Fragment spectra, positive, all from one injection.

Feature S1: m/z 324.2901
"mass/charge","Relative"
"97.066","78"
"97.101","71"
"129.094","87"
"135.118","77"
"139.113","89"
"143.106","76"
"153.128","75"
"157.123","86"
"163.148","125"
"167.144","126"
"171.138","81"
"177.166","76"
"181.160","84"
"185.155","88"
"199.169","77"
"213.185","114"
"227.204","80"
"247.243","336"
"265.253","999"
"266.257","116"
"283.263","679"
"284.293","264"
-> Tentative composition C20H38NO2+. (p = 0.64). Elutes at 467 s.

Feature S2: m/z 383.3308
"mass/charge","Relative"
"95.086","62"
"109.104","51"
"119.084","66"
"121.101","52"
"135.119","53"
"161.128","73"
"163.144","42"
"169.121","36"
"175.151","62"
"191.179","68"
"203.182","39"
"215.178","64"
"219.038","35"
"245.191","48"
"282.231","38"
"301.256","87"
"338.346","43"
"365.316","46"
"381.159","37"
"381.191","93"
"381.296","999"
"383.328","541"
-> Tentative composition C27H43O+. Some main peaks are unassigned, so the spectrum may be mixed. Elutes at 471 s.

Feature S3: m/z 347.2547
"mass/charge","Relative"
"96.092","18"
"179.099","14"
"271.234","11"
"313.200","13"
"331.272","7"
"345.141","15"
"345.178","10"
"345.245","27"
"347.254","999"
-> Tentative composition C20H36NaO3+. Another ion of the same compound would help confirm this. Elutes at 456 s.

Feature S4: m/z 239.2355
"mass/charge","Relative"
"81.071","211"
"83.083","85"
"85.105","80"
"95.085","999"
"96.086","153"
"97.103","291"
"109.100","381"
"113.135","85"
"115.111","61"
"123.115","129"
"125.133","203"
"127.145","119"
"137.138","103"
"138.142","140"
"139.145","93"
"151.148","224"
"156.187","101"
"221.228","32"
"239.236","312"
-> Ion C16H31O+, likely [M+H-H2O]+ of C16H32O2; structure open. Likely class: Fatty Acyls. A better scan would help confirm this. (p = 0.89). Elutes at 458 s.
Candidates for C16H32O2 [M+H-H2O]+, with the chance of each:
0.30 Palmitic acid, CCCCCCCCCCCCCCCC(=O)O
0.04 1-hydroxyhexadecan-4-one, CCCCCCCCCCCCC(=O)CCCO
0.66 other

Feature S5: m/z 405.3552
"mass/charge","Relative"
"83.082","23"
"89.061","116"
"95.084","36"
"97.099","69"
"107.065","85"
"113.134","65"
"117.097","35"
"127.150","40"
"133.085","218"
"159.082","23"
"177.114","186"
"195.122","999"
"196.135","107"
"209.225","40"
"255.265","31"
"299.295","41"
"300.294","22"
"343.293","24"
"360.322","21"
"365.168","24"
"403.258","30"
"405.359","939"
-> Tentatively 2-[2-[2-(2-pentadecoxyethoxy)ethoxy]ethoxy]ethanol, CCCCCCCCCCCCCCCOCCOCCOCCOCCO or a related isomer (C23H48O5, [M+H]+). Likely class: Organooxygen compounds. A better scan would help confirm this. (p = 0.58). Elutes at 465 s.
Candidates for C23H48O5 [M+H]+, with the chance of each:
0.58 2-[2-[2-(2-pentadecoxyethoxy)ethoxy]ethoxy]ethanol, CCCCCCCCCCCCCCCOCCOCCOCCOCCO
0.42 other

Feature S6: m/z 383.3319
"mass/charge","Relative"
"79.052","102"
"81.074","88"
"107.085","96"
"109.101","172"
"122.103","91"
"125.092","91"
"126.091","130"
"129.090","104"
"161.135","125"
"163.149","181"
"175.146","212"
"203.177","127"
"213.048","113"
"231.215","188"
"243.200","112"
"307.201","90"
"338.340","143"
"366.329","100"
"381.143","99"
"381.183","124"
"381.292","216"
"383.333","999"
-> Tentative composition C27H43O+. A better scan would help confirm this. Elutes at 476 s.

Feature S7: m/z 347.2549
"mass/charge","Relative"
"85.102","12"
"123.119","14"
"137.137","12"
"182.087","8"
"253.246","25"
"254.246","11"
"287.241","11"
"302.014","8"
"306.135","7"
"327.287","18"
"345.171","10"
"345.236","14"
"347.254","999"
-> Composition C20H36NaO3+; not identified further. Another ion of the same compound would help confirm this. Elutes at 455 s.

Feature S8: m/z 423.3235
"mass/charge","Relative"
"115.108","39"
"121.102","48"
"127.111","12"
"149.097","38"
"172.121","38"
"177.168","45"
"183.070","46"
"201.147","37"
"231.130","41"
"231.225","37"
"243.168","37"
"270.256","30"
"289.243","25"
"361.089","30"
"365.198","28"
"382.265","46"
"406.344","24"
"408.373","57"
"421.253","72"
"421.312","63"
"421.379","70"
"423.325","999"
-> Composition C27H44NaO2+; not identified further. Another ion of the same compound would help confirm this. Elutes at 476 s.

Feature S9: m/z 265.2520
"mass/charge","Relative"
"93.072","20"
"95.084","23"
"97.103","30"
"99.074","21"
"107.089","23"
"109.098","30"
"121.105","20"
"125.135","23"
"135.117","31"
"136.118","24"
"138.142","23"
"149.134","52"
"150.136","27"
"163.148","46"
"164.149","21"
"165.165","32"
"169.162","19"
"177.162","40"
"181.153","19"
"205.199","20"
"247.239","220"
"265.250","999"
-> Composition C18H33O+; not identified further. Elutes at 467 s.

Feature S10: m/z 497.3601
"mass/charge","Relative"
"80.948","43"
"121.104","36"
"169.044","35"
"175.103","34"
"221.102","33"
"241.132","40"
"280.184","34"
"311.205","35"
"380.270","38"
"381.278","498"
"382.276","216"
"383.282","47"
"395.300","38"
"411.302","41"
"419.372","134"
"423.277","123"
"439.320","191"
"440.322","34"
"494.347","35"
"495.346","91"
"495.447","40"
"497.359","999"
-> Composition C30H50NaO4+; not identified further. A better scan would help confirm this. Elutes at 476 s.

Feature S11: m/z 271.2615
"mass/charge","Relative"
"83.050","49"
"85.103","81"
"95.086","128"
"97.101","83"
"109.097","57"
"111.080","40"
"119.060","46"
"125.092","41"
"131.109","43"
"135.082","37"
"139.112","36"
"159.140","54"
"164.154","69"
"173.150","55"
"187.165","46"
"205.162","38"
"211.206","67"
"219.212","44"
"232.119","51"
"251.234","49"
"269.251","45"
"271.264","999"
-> Fragment formulas: 211.206 C14H27O+, 97.101 C7H13+, 95.086 C7H11+, 83.050 C5H7O+. Ion C17H35O2+, likely [M+H]+ of C17H34O2; structure open. Elutes at 470 s.

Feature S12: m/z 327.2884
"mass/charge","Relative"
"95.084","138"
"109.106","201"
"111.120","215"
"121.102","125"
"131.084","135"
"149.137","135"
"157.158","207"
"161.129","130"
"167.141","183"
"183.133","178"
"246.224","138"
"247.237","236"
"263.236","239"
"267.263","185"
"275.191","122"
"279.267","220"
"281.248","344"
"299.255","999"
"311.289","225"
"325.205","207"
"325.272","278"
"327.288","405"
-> Fragments: 299.255 C18H35O3+, 281.248 C18H33O2+, 279.267 C19H35O+, 263.236 C18H31O+, 157.158 C10H21O+, 95.084 C7H11+. Ion C20H39O3+, likely [M+H]+ of C20H38O3; structure open. Elutes at 473 s.

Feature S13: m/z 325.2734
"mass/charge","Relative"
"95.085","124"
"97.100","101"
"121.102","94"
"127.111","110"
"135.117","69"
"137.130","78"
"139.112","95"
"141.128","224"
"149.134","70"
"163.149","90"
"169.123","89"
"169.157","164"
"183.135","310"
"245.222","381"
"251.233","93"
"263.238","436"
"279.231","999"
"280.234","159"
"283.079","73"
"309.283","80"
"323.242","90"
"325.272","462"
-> Ion C20H37O3+, likely [M+H]+ of C20H36O3; structure open. A better scan would help confirm this. (p = 0.78). Elutes at 455 s.

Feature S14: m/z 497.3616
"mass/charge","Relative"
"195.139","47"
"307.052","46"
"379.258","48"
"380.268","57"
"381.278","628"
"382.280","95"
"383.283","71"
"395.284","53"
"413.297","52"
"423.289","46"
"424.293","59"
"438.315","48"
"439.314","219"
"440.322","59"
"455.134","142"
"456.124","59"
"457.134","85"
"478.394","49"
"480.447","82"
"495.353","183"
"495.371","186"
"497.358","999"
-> Composition C30H50NaO4+; not identified further. A better scan would help confirm this. Elutes at 474 s.

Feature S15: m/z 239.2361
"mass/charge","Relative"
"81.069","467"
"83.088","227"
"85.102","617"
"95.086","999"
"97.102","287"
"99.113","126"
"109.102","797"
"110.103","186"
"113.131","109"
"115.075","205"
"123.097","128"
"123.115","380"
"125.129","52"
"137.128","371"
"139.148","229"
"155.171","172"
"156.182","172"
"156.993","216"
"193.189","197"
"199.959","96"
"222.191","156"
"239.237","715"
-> Ion C16H31O+, likely [M+H-H2O]+ of C16H32O2; structure open. Likely class: Fatty Acyls. A better scan would help confirm this. (p = 0.89). Elutes at 461 s.
Candidates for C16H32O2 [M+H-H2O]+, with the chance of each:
0.30 Palmitic acid, CCCCCCCCCCCCCCCC(=O)O
0.04 1-hydroxyhexadecan-4-one, CCCCCCCCCCCCC(=O)CCCO
0.66 other

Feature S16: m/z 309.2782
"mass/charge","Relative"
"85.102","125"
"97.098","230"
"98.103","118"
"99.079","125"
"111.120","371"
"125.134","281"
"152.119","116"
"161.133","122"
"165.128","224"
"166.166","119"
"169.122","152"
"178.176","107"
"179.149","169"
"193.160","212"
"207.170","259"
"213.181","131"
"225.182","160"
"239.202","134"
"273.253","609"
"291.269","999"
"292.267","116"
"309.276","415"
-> Composition C20H37O2+; not identified further. Elutes at 477 s.

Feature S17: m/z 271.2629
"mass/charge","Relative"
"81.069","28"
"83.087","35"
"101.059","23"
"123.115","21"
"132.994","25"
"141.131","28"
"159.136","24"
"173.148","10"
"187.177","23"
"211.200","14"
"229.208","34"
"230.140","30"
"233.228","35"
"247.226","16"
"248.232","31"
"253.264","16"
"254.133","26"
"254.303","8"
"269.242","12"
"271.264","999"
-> Peaks explained: 123.115 C9H15+, 101.059 C5H9O2+, 81.069 C6H9+. Ion C17H35O2+, likely [M+H]+ of C17H34O2; structure open. Elutes at 474 s.

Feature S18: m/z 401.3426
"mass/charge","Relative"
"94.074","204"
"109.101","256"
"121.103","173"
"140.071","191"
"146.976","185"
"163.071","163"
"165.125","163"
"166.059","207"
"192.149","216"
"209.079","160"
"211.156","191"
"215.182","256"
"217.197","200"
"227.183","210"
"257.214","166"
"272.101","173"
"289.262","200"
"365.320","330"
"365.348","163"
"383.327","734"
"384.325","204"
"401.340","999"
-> Tentative composition C27H45O2+. Some main peaks are unassigned, so the spectrum may be mixed. Elutes at 476 s.

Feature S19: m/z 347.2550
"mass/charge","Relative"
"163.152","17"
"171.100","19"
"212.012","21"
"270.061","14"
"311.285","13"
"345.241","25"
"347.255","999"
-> Composition C20H36NaO3+; not identified further. Another ion of the same compound would help confirm this. Elutes at 458 s.

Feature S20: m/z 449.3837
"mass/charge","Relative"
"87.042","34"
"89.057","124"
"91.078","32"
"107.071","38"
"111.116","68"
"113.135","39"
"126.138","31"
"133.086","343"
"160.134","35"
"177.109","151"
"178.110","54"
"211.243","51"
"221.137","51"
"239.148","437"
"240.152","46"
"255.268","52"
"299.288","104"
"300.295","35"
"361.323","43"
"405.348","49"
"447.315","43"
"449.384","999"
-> Ion C25H53O6+, likely [M+H]+ of C25H52O6; structure open. A better scan would help confirm this. (p = 0.89). Elutes at 465 s.
Candidates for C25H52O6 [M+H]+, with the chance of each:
0.32 CCCCCCCCCCCCCCCOCCOCCOCCOCCOCCO
0.05 CCCCCCCCOCCOCCOCCOCCOCCOCCCCCCC
0.05 CCCCCCCCCCOCCOCCOCCOCCOCCOCCCCC
0.58 other

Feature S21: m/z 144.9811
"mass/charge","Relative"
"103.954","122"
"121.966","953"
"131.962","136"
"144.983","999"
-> Reads as inorganic or metal-containing ion. (p = 0.80). Elutes at 464 s.

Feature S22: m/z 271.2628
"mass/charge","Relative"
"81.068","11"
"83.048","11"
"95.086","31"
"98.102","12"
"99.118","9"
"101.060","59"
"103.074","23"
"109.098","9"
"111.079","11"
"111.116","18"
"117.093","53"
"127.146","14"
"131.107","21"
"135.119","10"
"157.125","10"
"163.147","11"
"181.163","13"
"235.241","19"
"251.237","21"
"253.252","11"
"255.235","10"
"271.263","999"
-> Fragment formulas: 103.074 C5H11O2+, 101.060 C5H9O2+, 95.086 C7H11+. Composition C17H35O2+; not identified further. Elutes at 473 s.

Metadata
Organism or sample type: Homo sapiens
Acquired on: maXis
Preparation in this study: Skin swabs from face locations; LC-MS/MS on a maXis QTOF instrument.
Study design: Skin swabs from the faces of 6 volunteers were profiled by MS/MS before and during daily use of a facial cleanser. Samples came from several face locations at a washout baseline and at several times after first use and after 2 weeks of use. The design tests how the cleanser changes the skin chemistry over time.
Treatment: Colgate facial cleanser
Time: day 14, 88 hours after use
Material: facial skin swab
Data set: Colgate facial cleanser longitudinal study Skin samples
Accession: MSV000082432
